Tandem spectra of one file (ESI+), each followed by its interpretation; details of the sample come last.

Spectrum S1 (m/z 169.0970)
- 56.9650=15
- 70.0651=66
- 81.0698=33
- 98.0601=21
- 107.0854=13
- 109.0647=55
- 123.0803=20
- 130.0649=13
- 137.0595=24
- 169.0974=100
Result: Fragment formulas: 109.0647 C7H9O+, 98.0601 C5H8NO+, 81.0698 C6H9+, 70.0651 C4H8N+. Tentatively Cyclo(-Ala-Pro), CC1N=C(O)C2CCCN2C1=O (C8H12N2O2, [M+H]+). Estimated probability 0.60. tR 2.3 min.
Candidates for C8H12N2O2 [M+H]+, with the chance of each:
  Cyclo(-Ala-Pro), CC1N=C(O)C2CCCN2C1=O: 0.60
  not listed: 0.40

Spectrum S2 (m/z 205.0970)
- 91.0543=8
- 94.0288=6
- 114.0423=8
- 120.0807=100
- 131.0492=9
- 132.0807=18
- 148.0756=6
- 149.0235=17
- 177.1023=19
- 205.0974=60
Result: Neutral losses: CO to 177.1023. Main product ions: 177.1023 C10H13N2O+, 132.0807 C9H10N+, 120.0807 C8H10N+. [M+H]+ of C11H12N2O2; a weak lead is O=C1CNC(=O)C(Cc2ccccc2)N1 or something close to it. Estimated probability 0.57. tR 0.9 min.
Candidates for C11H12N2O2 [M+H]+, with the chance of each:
  O=C1CNC(=O)C(Cc2ccccc2)N1: 0.57
  not listed: 0.43

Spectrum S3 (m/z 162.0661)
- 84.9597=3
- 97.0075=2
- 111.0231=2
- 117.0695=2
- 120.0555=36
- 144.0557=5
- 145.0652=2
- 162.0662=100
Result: Neutral losses: H2O to 144.0557, C2H2O to 120.0555. Main product ions: 144.0557 C8H6N3+, 120.0555 C6H6N3+. Ion C8H8N3O+, likely [M+H]+ of C8H7N3O; structure open. Estimated probability 0.86. tR 0.5 min.

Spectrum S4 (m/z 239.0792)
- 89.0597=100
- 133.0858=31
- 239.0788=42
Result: Ion C12H12N2NaO2+, likely [M+Na]+ of C12H12N2O2; structure open. Another ion of the same compound would help confirm this. Estimated probability 0.88. tR 2.7 min.

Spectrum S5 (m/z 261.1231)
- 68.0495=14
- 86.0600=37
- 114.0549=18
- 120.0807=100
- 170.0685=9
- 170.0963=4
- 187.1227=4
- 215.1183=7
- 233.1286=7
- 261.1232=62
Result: Peaks explained: 120.0807 C8H10N+, 114.0549 C5H8NO2+, 86.0600 C4H8NO+. [M+H]+ of C14H16N2O3; probably cyclo(-L-Phe-D-6-Hyp), O=C1C(Cc2ccccc2)N=C(O)C2(O)CCCN12 or a near isomer. Estimated probability 0.73. tR 0.9 min.
Candidates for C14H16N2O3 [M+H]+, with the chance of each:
  cyclo(Phe-4-Hyp), O=C1C(Cc2ccccc2)N=C(O)C2CC(O)CN12: 0.30
  cyclo(-L-Phe-D-6-Hyp), O=C1C(Cc2ccccc2)N=C(O)C2(O)CCCN12: 0.22
  O=C1NC(Cc2ccccc2)C(=O)N2CCC(O)C12: 0.08
  3S-hydroxylcyclo(S-Pro-S-Phe), O=C1NC(Cc2ccccc2)C(=O)N2C(O)CCC12: 0.06
  not listed: 0.34

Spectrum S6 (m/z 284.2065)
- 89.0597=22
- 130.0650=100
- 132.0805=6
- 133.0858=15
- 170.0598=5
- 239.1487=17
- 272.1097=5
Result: Neutral losses: C2H7N to 239.1487. Ion formula C12H30NO6+; adduct and structure open. This scan alone may not settle the call. tR 0.6 min.

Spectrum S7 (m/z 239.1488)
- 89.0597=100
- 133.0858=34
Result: Main product ions: 133.0858 C6H13O3+, 89.0597 C4H9O2+. [M+H]+ of C10H22O6, probably pentaethylene glycol, OCCOCCOCCOCCOCCO. Estimated probability 0.90. tR 1.0 min.
Candidates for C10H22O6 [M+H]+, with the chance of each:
  pentaethylene glycol, OCCOCCOCCOCCOCCO: 0.90
  not listed: 0.10

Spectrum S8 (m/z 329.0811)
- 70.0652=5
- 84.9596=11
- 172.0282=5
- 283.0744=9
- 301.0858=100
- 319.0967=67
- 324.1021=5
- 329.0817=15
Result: Neutral losses: CO to 301.0858. By mass alone: 70.0652 C4H8N+. No confident formula. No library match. tR 2.6 min.

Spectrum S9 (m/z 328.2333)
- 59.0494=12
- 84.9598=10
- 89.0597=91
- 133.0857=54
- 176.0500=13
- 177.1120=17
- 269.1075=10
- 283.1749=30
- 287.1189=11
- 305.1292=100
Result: Neutral losses: C2H7N to 283.1749. Tentative composition C14H34NO7+. Class: Organooxygen compounds. This scan alone may not settle the call. Estimated probability 0.88. tR 0.8 min.

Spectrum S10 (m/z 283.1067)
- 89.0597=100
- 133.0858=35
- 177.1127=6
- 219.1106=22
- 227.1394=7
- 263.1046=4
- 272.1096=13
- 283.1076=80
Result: By mass alone: 89.0597 C4H9O2+. Often a marker: 89.0597 (polyethylene glycol unit); isomers are possible. No confident formula. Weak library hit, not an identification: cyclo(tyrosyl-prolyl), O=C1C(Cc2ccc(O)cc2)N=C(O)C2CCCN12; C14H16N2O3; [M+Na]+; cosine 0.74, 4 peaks. tR 0.7 min.

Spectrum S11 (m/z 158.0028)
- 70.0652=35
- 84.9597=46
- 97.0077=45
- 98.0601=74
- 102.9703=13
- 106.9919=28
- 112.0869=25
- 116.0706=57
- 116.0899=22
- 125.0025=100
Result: No confident formula. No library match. tR 0.4 min.

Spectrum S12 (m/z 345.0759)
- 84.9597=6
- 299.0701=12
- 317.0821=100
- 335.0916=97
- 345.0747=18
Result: Neutral losses: CO to 317.0821, CH2O2 to 299.0701. Fragments: 317.0821 C20H13O4+, 299.0701 C20H11O3+. Tentative composition C21H13O5+. Estimated probability 0.72. tR 1.3 min.

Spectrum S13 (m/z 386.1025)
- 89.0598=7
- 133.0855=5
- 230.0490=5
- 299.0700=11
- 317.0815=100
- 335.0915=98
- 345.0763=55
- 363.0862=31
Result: Tentative composition C23H16NO5+. Another ion of the same compound would help confirm this. Estimated probability 0.68. tR 1.3 min.

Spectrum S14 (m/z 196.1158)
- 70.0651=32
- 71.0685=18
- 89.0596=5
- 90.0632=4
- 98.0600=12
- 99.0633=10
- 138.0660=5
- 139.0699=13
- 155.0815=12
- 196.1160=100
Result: [M+H]+ of C10H14N2O2; a weak lead is O=C1C2CCCN2C(=O)C2CCCN12 or something close to it. What was isolated is the M+1 isotope of that ion. Estimated probability 0.55. tR 0.6 min.

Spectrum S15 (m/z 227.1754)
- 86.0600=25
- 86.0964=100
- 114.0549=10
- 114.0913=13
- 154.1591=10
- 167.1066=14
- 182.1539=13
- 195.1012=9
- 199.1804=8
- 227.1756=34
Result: Neutral losses: CH3NO to 182.1539. Main product ions: 167.1066 C10H15O2+, 86.0964 C5H12N+, 86.0600 C4H8NO+. Ion C12H23N2O2+, likely [M+H]+ of C12H22N2O2; structure open. Class: Carboxylic acids and derivatives. Estimated probability 0.80. tR 2.9 min.
Candidates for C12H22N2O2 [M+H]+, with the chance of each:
  Cyclo(L-leucyl-leucyl), CC(C)CC1NC(=O)C(CC(C)C)NC1=O: 0.23
  cyclo(L-isoleucyl-isoleucyl), CCC(C)C1NC(=O)C(C(C)CC)NC1=O: 0.06
  Cyclo-(Leu-Ile), CCC(C)C1N=C(O)C(CC(C)C)N=C1O: 0.04
  not listed: 0.67

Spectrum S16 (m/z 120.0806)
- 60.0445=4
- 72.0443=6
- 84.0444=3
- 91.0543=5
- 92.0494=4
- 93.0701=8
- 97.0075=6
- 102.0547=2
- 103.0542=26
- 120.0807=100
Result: Neutral losses: NH3 to 103.0542, HCN to 93.0701, C2H4 to 92.0494. Ion formula C8H10N+; adduct and structure open. This scan alone may not settle the call. Estimated probability 0.98. tR 1.5 min.

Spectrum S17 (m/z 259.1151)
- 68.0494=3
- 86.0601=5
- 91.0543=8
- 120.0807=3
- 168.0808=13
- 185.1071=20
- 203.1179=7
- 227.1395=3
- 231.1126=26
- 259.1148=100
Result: By mass alone: 120.0807 C8H10N+, 91.0543 C7H7+, 86.0601 C4H8NO+, 68.0494 C4H6N+. Often a marker: 91.0543 (benzyl or tropylium); isomers are possible. No confident formula. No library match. tR 1.2 min.

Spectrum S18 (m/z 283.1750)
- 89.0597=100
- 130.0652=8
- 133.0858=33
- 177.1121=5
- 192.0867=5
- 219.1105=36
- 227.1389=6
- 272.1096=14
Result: Fragments: 177.1121 C8H17O4+, 133.0858 C6H13O3+, 89.0597 C4H9O2+. [M+H]+ of C12H26O7; probably Hexaethylene glycol, OCCOCCOCCOCCOCCOCCO or a near isomer. Estimated probability 0.87. tR 0.7 min.
Candidates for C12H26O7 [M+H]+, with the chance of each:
  Hexaethylene glycol, OCCOCCOCCOCCOCCOCCO: 0.44
  not listed: 0.56

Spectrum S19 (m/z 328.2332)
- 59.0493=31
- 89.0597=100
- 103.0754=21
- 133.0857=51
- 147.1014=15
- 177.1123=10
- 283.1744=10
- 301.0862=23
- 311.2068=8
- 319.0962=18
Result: Neutral losses: C2H7N to 283.1744. Peaks explained: 133.0857 C6H13O3+, 89.0597 C4H9O2+, 59.0493 C3H7O+. Tentatively COCCOCCOCCOCCOCCOCCOC (C14H30O7, [M+NH4]+). Estimated probability 0.58. tR 2.3 min.
Candidates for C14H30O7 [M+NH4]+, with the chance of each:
  COCCOCCOCCOCCOCCOCCOC: 0.58
  not listed: 0.42

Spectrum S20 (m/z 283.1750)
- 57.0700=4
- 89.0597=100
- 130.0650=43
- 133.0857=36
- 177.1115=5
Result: Assigned ions: 177.1115 C8H17O4+, 133.0857 C6H13O3+, 89.0597 C4H9O2+. [M+H]+ of C12H26O7; probably Hexaethylene glycol, OCCOCCOCCOCCOCCOCCO or a near isomer. Estimated probability 0.89. tR 2.2 min.
Candidates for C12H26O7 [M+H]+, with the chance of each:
  Hexaethylene glycol, OCCOCCOCCOCCOCCOCCO: 0.44
  not listed: 0.56

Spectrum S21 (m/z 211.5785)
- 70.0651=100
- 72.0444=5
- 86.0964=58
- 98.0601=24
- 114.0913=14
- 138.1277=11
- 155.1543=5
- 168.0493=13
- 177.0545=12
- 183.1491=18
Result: No confident formula. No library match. tR 1.3 min.

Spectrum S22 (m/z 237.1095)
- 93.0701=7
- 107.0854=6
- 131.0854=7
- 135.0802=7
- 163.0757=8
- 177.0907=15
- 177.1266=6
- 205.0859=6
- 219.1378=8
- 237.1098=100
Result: Ion C11H18NaO4+, likely [M+Na]+ of C11H18O4; structure open. Another ion of the same compound would help confirm this. Estimated probability 0.77. tR 2.9 min.

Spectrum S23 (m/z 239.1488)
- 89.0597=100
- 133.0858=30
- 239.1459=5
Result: Fragment formulas: 133.0858 C6H13O3+, 89.0597 C4H9O2+. [M+H]+ of C10H22O6, probably pentaethylene glycol, OCCOCCOCCOCCOCCO. Estimated probability 0.90. tR 2.3 min.
Candidates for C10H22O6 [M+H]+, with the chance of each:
  pentaethylene glycol, OCCOCCOCCOCCOCCO: 0.90
  not listed: 0.10

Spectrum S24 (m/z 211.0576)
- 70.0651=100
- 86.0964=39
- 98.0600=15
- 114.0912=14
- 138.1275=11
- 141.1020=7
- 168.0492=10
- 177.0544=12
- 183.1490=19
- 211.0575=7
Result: Candidate ion formulas, none certain: C6H15N2O2S2+, score 0.08. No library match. tR 0.6 min.

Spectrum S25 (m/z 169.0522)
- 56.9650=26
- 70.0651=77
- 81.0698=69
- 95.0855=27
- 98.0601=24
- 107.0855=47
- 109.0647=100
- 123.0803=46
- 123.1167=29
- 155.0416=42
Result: By mass alone: 81.0698 C6H9+. No confident formula. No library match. tR 2.6 min.

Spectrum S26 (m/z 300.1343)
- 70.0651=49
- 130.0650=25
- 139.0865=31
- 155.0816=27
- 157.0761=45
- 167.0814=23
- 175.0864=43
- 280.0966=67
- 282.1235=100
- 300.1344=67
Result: Neutral losses: H2O to 282.1235. Fragments: 282.1235 C16H16N3O2+, 157.0761 C10H9N2+, 70.0651 C4H8N+. [M+H]+ of C16H17N3O3; a weak lead is O=C1C2CC3(O)c4ccccc4NC3N2C(=O)C2CCCN12 or something close to it. Estimated probability 0.51. tR 1.5 min.
Candidates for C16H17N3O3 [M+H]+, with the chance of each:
  O=C1C2CC3(O)c4ccccc4NC3N2C(=O)C2CCCN12: 0.51
  not listed: 0.49

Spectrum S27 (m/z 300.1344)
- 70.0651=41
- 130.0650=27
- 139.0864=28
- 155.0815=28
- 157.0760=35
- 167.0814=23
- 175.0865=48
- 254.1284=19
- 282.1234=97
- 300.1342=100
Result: Neutral losses: H2O to 282.1234, CH2O2 to 254.1284. Peaks explained: 282.1234 C16H16N3O2+, 175.0865 C10H11N2O+. [M+H]+ of C16H17N3O3; a weak lead is O=C1C2CC3(O)c4ccccc4NC3N2C(=O)C2CCCN12 or something close to it. Estimated probability 0.53. tR 2.7 min.
Candidates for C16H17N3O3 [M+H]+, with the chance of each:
  O=C1C2CC3(O)c4ccccc4NC3N2C(=O)C2CCCN12: 0.53
  not listed: 0.47

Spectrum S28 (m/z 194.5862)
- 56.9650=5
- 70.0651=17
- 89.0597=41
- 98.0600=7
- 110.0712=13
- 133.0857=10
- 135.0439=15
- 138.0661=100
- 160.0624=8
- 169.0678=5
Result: No confident formula. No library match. tR 0.8 min.

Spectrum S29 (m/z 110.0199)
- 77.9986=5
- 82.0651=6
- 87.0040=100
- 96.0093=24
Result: Probably not a sample metabolite as such: magnesium adduct ion, MgC2H4N3O+. This scan alone may not settle the call. Estimated probability 0.90. tR 2.0 min.

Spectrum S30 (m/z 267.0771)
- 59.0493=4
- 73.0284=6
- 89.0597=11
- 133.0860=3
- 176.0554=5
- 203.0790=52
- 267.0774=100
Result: Tentative composition C10H16N2NaO3S+. Another ion of the same compound would help confirm this. Estimated probability 0.62. tR 0.5 min.

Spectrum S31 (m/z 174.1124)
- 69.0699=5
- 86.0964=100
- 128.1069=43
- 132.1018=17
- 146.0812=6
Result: Neutral losses: C2H2O to 132.1018, CH2O2 to 128.1069. Fragments: 128.1069 C7H14NO+, 86.0964 C5H12N+. [M+H]+ of C8H15NO3; a weak lead is N-acetyl-l-leucine, CC(=O)NC(CC(C)C)C(=O)O or something close to it. Estimated probability 0.63. tR 1.5 min.
Candidates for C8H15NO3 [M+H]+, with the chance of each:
  N-acetyl-l-leucine, CC(=O)NC(CC(C)C)C(=O)O: 0.63
  N-Acetyl-allo-isoleucine, CCC(C)C(NC(C)=O)C(=O)O: 0.06
  N-acetyl-d-norleucine, CCCCC(NC(C)=O)C(=O)O: 0.06
  not listed: 0.25

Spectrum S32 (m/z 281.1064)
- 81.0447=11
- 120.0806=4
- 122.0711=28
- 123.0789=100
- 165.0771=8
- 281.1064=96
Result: Assigned ions: 122.0711 C6H8N3+, 81.0447 C4H5N2+. Tentatively Cc1ncc(Cn2c(C)c(CCO)sc2=O)c(N)n1 (C12H16N4O2S, [M+H]+). Estimated probability 0.66. tR 0.5 min.
Candidates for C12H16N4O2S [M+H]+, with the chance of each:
  Cc1ncc(Cn2c(C)c(CCO)sc2=O)c(N)n1: 0.66
  not listed: 0.34

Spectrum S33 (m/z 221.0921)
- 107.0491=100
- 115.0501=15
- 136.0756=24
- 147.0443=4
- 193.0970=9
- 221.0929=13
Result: [M+H]+ of C11H12N2O3; probably O=C1CNC(=O)C(Cc2ccc(O)cc2)N1 or a near isomer. Class: Carboxylic acids and derivatives. Estimated probability 0.71. tR 0.5 min.
Candidates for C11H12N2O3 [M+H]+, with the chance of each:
  O=C1CNC(=O)C(Cc2ccc(O)cc2)N1: 0.71
  5-[(4-hydroxyphenyl)methyl]-1,3-diazinane-2,4-dione, O=C1NCC(Cc2ccc(O)cc2)C(=O)N1: 0.03
  not listed: 0.26

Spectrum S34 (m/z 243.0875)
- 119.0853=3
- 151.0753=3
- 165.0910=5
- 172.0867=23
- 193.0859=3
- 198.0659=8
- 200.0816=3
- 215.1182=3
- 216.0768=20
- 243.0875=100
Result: Neutral losses: HCN to 216.0768, HNCO to 200.0816, CH3NO to 198.0659. Fragments: 216.0768 C11H10N3O2+, 200.0816 C11H10N3O+, 198.0659 C11H8N3O+, 172.0867 C10H10N3+, 119.0853 C9H11+. [M+H]+ of C12H10N4O2; probably lumichrome, Cc1cc2nc3[nH]c(=O)[nH]c(=O)c3nc2cc1C or a near isomer. Estimated probability 0.86. tR 2.8 min.

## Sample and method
Source given for the study: community of bacterial strains
Instrument: Q Exactive Plus
Sample metadata: material: bacterial culture ethyl acetate extract; setting: sponge inner cup; method: Q Exactive Plus, C18, positive mode; medium: marine broth; extract: ethyl acetate
Study: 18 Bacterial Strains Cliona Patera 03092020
